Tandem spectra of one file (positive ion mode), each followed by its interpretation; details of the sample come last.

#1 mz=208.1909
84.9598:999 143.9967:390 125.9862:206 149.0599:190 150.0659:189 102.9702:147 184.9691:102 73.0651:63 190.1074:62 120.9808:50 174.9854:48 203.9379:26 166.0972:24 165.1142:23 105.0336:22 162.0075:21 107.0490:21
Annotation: Tentative composition C10H26NO3+. The call may need more than this one scan. Some main peaks are unassigned, so the spectrum may be mixed. Retention time: 2.4 min.

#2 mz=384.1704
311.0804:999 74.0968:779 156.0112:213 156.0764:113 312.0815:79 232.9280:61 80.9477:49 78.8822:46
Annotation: Unassigned. Retention time: 3.1 min.

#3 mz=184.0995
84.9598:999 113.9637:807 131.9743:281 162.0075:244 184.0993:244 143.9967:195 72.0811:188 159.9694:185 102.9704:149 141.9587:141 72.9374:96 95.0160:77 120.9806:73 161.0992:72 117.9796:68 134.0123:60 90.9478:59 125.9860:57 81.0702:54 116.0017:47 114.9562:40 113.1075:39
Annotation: Unassigned. Retention time: 3.0 min.

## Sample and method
Acquired on: Q Exactive
Study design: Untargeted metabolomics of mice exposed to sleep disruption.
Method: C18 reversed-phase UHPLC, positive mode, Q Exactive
Run type: blank
Project: ONR MouseStudy
